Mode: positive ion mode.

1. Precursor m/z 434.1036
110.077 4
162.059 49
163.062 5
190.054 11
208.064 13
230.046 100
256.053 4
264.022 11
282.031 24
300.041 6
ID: Tentative formulas, best first: C19H20N3O7S+, score 0.32. tR 2.9 min.

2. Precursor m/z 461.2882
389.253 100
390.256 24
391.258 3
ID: Tentative formulas, best first: C22H41N2O8+, score 0.12. tR 4.9 min.

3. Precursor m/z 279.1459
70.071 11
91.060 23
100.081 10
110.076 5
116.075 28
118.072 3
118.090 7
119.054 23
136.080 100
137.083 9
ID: Best ion formula, uncertain: C12H23O7+. This spectrum alone may not be enough to confirm it. Much of the strong signal is not assigned to this ion. tR 2.3 min.

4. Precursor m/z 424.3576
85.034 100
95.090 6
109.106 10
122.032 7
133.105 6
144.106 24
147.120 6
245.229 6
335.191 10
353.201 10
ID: Best ion formula, uncertain: C29H46NO+. Another ion of the same compound would help confirm this. tR 6.7 min.

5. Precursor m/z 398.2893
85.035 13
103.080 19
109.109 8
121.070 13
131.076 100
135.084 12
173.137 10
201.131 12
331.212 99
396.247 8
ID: No annotation. tR 4.5 min.

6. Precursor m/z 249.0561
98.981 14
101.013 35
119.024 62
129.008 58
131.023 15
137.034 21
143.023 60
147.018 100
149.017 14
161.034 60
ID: Tentative formulas, best first: C8H13N2O5S+, score 0.10. tR 0.3 min.

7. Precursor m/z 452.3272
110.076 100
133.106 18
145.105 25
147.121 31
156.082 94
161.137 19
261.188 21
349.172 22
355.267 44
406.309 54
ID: Unknown. tR 4.7 min.

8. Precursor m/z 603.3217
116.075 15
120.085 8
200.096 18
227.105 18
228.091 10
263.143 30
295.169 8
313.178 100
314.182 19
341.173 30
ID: Likely formula C34H42N4O6 ([M+H]+, ion C34H43N4O6+). A better scan would help confirm this. tR 4.6 min.
Peak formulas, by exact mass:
  341.173 C16H25N2O6+
  313.178 C15H25N2O5+
  227.105 C10H15N2O4+

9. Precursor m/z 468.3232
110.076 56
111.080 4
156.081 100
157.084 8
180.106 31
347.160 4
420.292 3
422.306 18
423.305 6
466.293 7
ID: Best ion formula, uncertain: C28H42N3O3+. A better scan would help confirm this. tR 4.4 min.

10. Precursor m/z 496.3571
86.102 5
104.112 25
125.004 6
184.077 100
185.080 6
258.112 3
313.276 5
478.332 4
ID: Tentative formulas, best first: C28H51NO4P+, score 0.68. tR 6.7 min.

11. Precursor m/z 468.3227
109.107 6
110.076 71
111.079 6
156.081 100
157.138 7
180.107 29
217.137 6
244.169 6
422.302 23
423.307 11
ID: Best ion formula, uncertain: C28H42N3O3+. A better scan would help confirm this. tR 4.3 min.

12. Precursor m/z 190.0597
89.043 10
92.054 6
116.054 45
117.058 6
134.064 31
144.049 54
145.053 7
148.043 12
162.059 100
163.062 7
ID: Likely aluminium adduct ion: AlC10H11O2+. tR 2.8 min.

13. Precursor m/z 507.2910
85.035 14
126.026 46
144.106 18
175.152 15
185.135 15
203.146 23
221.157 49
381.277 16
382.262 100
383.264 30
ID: Tentative formulas, best first: C27H43N2O5S+, score 0.09. tR 4.3 min.

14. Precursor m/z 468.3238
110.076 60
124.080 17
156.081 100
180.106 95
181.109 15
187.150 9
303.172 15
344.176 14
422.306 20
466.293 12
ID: Best ion formula, uncertain: C28H42N3O3+. A better scan would help confirm this. tR 4.3 min.

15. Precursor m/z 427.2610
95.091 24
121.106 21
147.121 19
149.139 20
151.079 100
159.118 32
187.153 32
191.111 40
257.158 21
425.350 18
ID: Fragments with one fitting formula: 159.118 C12H15+. tR 6.7 min.

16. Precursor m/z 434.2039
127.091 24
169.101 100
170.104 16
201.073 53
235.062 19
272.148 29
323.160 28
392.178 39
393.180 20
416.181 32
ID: Losses from the precursor: C6H10O5 to 272.148. tR 0.9 min.

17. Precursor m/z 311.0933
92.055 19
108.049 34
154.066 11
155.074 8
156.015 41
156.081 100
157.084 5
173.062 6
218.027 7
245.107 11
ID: Unassigned. tR 4.2 min.

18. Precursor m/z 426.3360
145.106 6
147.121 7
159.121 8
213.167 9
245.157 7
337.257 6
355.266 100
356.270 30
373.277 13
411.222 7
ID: Tentative formulas, best first: C28H44NO2+, score 0.15. tR 5.5 min.

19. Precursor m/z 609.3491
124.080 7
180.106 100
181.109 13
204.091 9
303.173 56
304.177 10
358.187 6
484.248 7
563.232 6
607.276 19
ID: Best ion formula, uncertain: C40H46N2NaO2+. Another ion of the same compound would help confirm this. Much of the strong signal is not assigned to this ion. tR 4.7 min.

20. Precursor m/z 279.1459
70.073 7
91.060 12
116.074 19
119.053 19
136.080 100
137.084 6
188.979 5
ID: Best ion formula, uncertain: C12H23O7+. This spectrum alone may not be enough to confirm it. Much of the strong signal is not assigned to this ion. tR 2.0 min.

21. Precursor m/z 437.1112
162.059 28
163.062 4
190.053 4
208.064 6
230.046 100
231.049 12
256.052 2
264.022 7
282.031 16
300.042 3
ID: Not annotated. tR 2.8 min.

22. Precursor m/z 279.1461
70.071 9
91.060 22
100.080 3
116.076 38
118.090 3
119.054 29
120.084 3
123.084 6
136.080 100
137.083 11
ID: Best ion formula, uncertain: C12H23O7+. This spectrum alone may not be enough to confirm it. Much of the strong signal is not assigned to this ion. tR 2.4 min.

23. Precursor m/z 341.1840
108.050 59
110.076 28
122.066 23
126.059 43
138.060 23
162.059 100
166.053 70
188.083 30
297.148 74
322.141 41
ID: No annotation. tR 3.1 min.

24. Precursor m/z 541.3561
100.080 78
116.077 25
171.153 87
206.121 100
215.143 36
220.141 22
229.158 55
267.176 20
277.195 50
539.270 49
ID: Unknown. tR 3.6 min.

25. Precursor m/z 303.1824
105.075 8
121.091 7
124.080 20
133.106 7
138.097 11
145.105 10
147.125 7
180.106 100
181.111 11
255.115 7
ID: Fragments with one fitting formula: 147.125 C5H15N4O+. tR 3.9 min.

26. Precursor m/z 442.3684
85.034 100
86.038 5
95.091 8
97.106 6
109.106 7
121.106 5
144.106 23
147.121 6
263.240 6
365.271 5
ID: Best ion formula, uncertain: C29H48NO2+. Another ion of the same compound would help confirm this. tR 5.7 min.

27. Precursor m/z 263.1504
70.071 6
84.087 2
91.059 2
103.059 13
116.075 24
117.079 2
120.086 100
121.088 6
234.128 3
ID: Best ion formula, uncertain: C12H23O6+. This spectrum alone may not be enough to confirm it. Much of the strong signal is not assigned to this ion. tR 3.1 min.

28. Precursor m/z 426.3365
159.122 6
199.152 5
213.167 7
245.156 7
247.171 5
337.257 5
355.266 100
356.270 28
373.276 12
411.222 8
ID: Tentative formulas, best first: C28H44NO2+, score 0.34. tR 5.5 min.

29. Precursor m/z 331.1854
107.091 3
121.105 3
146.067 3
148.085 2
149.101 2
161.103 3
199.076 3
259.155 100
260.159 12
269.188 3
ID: Tentative formulas, best first: C19H27N2OS+, score 0.14. tR 3.8 min.

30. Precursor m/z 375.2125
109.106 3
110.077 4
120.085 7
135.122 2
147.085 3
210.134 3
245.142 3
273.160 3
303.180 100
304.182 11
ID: Tentative formulas, best first: C21H31N2O2S+, score 0.09. tR 4.0 min.

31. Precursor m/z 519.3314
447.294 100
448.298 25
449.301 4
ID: Tentative formulas, best first: C25H47N2O9+, score 0.11. tR 5.3 min.

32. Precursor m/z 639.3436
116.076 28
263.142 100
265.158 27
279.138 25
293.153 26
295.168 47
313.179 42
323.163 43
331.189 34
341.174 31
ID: Tentative formulas, best first: C31H51N4O8S+, score 0.11. tR 3.6 min.

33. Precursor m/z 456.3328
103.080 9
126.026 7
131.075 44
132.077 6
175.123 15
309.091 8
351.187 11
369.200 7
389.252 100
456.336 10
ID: Best ion formula, uncertain: C25H46NO6+. This spectrum alone may not be enough to confirm it. Much of the strong signal is not assigned to this ion. tR 4.9 min.

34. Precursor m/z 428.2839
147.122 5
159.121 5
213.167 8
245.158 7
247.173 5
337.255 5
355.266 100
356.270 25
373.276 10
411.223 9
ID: Tentative formulas, best first: C23H42NO4S+, score 0.41. tR 5.5 min.

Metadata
Organism or sample type: Mus musculus
Acquired on: impact
Latitude and longitude as deposited: 32.84 N, 117.26 W
Health: Chagas disease (infected)
Infection phase: pre
Material: feces
Treatment: Trypanosoma cruzi infection (CL+Luc)
Method: LC-MS C18 positive ESI, maXis Impact
Extract: 50% methanol
Time: day 0 post-infection
MassIVE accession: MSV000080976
